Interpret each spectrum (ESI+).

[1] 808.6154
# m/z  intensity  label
183.9873  4
363.2982  20
387.4312  3
388.3270  5
390.3254  5
392.3196  43
417.3433  22
418.3148  8
419.3802  2
420.3675  14
421.3433  16
422.3417  6  C29H44NO+
446.3521  100
447.2802  3
448.3483  4
449.3571  5
450.3756  2
472.3932  3
625.5570  3
667.6303  54
749.5725  33  C44H80NO6P+•
764.5958  3
789.7037  4
790.6432  21
-> Composition C47H87NO7P+; not identified further. Likely class: Glycerophospholipids. This scan alone may not settle the call. Confidence 0.96. Observed at 3732 s.

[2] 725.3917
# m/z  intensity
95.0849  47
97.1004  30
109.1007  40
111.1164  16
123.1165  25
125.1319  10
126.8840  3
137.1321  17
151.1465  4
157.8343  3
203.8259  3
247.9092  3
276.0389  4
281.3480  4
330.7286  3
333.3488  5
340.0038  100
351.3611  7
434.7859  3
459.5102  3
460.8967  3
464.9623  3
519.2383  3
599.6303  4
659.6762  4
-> By mass alone: 137.1321 C10H17+, 125.1319 C9H17+, 123.1165 C9H15+, 111.1164 C8H15+, 109.1007 C8H13+, 97.1004 C7H13+, 95.0849 C7H11+. Observed at 3741 s.

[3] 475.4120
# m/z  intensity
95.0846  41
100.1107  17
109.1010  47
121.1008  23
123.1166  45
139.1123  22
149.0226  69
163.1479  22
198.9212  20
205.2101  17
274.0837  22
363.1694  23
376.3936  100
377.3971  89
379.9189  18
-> Tentative composition C31H55O3+. This scan alone may not settle the call. Observed at 3741 s.

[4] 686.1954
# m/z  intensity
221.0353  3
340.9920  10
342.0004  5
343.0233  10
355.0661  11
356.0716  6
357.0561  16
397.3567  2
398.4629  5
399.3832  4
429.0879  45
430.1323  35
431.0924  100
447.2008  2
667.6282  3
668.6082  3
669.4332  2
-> Likely siloxane background ion. This scan alone may not settle the call. Confidence 0.93. Observed at 3743 s.

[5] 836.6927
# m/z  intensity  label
292.2684  4
644.6807  7
651.5811  3
656.7016  100  C46H90N+ loss of C4H4O8
658.6723  10
674.6852  40
776.6398  3
777.5988  10
-> A weak lead: HexCer 44:3;O2, C50H93NO8, [M+H]+. This scan alone may not settle the call. Confidence 0.60. Observed at 3762 s.

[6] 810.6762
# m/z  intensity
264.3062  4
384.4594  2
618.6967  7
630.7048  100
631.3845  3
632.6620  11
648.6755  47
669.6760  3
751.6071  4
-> Composition C48H92NO8+; not identified further. Likely class: Sphingolipids. This scan alone may not settle the call. Confidence 0.98. Observed at 3765 s.

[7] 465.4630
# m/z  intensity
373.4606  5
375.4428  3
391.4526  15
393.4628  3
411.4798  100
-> Tentative composition C31H61O2+. This ion alone may not settle the call. Much of the strong signal is not assigned to this ion. Observed at 3767 s.

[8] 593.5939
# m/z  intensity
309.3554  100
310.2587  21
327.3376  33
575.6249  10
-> Tentative composition C38H77N2O2+. This scan alone may not settle the call. Much of the strong signal is not assigned to this ion. Observed at 3770 s.

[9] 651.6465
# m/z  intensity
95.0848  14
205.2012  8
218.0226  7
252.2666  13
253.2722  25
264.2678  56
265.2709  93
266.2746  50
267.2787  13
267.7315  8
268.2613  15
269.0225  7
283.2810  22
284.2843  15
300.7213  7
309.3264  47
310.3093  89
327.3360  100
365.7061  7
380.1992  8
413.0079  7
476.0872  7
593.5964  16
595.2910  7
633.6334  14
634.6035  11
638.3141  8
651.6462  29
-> Likely inorganic or metal-containing ion. This scan alone may not settle the call. Confidence 0.78. Observed at 3770 s.

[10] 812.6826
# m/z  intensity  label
184.0729  14  C5H15NO4P+
207.9978  4
247.2415  2
252.2680  19  C17H34N+
253.2715  15
254.2751  3
264.2681  100  C18H34N+
265.2713  86
266.2743  20
282.2783  8  C18H36NO+
283.2818  7
292.2993  2
293.3029  2
367.3760  3
384.3831  4
385.3861  5
386.3897  2
619.6208  6
620.6241  10
630.6156  6  C42H80NO2+ loss of C6H15O4P
631.6198  24
632.6239  43
633.6360  7
634.6395  13
649.6302  6
650.6339  11
812.6859  2  C48H95NO6P+ precursor
-> Tentative composition C48H95NO6P+. This ion alone may not settle the call. Confidence 0.82. Observed at 3771 s.

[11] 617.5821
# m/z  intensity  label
91.0535  6  C7H7+
93.0693  38  C7H9+
95.0850  100  C7H11+
97.0643  37  C6H9O+
97.1006  58  C7H13+
107.0850  36  C8H11+
109.1007  79  C8H13+
111.0803  9  C7H11O+
111.1164  26  C8H15+
121.1007  79  C9H13+
123.1165  38  C9H15+
125.0960  6  C8H13O+
133.1009  6  C10H13+
135.1165  70  C10H15+
137.1318  18  C10H17+
149.1322  32  C11H17+
151.1478  9  C11H19+
163.1476  13  C12H19+
177.1632  7  C13H21+
247.2415  9  C18H31+
250.2523  16
264.2681  12
265.2544  9
277.2517  9  C19H33O+
279.2672  84  C19H35O+
307.2986  83  C21H39O+
335.3298  98  C23H43O+
599.5743  24  C41H75O2+ loss of H2O
-> Tentative composition C41H77O3+. This scan alone may not settle the call. Confidence 0.76. Observed at 3790 s.

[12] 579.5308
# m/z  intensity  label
95.0850  57  C7H11+
96.0883  3
97.1007  23  C7H13+
99.0801  1
109.1008  42  C8H13+
110.1040  2
111.1164  12  C8H15+
123.1165  25  C9H15+
124.1197  1
125.1322  3  C9H17+
137.1322  12  C10H17+
151.1479  5  C11H19+
165.1635  3  C12H21+
179.1788  2
221.2258  3  C16H29+
239.2364  17  C16H31O+
240.2400  2
249.2569  3  C18H33+
267.2676  10  C18H35O+
268.2708  1
579.5331  100  C37H71O4+ precursor
-> Tentative composition C37H71O4+. Observed at 3803 s.

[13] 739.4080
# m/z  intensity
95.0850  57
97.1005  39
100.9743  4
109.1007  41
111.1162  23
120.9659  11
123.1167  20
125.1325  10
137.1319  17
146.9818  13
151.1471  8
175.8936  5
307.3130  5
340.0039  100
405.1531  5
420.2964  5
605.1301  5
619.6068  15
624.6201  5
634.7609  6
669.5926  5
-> By mass alone: 151.1471 C11H19+, 137.1319 C10H17+, 125.1325 C9H17+, 123.1167 C9H15+, 111.1162 C8H15+, 109.1007 C8H13+, 97.1005 C7H13+, 95.0850 C7H11+. Observed at 3806 s.

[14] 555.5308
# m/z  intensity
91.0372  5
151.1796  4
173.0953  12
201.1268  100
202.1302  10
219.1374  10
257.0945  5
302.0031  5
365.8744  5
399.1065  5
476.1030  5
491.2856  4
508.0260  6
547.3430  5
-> Tentative composition C35H71O4+. This scan alone may not settle the call. Observed at 3807 s.

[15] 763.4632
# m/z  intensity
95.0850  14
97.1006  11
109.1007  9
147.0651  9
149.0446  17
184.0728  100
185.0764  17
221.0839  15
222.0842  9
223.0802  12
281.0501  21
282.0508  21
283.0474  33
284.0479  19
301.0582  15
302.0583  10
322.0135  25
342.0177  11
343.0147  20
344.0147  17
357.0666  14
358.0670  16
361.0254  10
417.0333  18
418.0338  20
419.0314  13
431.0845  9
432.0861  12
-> By mass alone: 109.1007 C8H13+, 97.1006 C7H13+, 95.0850 C7H11+. Observed at 3810 s.

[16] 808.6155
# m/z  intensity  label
361.2763  18  C26H35N+•
420.3373  3
448.3793  100  C28H50NO3+
667.6479  4
749.5536  2
764.6177  5
765.6082  3
790.6171  11
-> Composition C47H87NO7P+; not identified further. Likely class: Glycerophospholipids. This scan alone may not settle the call. Confidence 0.97. Observed at 3815 s.

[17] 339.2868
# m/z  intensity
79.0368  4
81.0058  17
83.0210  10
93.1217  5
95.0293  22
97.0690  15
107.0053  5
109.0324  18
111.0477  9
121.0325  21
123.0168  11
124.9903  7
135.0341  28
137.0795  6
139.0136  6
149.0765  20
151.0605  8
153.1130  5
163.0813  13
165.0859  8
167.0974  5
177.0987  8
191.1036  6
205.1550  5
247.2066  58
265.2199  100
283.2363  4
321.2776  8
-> Tentative composition C21H39O3+. This scan alone may not settle the call. Much of the strong signal is not assigned to this ion. Observed at 3820 s.

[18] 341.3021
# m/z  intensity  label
93.0693  1
95.0850  25  C7H11+
97.0644  1
97.1006  13  C7H13+
103.0748  3  C5H11O2+
107.0852  1
109.1008  17  C8H13+
111.1163  6  C8H15+
117.0909  2
121.1007  2
123.1164  9  C9H15+
125.0958  1
125.1320  1
135.1167  2
137.1322  3  C10H17+
139.1117  1
149.1319  1
151.1479  1
153.1273  1
163.1478  1
187.1681  1
201.1845  1
249.2581  1
267.2685  3  C18H35O+ loss of C3H6O2
285.2781  14  C18H37O2+ loss of C3H4O
324.9858  41
326.9668  1
341.3039  100  C21H41O3+ precursor
-> Composition C21H41O3+; not identified further. Likely class: Glycerolipids. Confidence 1.00. Observed at 3820 s.

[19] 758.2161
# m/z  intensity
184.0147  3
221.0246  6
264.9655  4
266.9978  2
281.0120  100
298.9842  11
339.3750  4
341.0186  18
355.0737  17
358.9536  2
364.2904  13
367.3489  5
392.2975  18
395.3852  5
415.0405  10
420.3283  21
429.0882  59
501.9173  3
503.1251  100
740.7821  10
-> Likely siloxane background ion. This scan alone may not settle the call. Confidence 0.93. Observed at 3830 s.

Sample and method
Sample origin: Homo sapiens
Mass spectrometer: LTQ Orbitrap Velos
Preparation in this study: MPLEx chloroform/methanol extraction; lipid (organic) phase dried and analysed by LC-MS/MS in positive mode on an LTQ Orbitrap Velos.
Sample metadata: method: lipidomics, positive mode; material: Calu-3 2B4 cells; time: 3 hours; treatment: MERS-CoV delta16 mutant infection
Title: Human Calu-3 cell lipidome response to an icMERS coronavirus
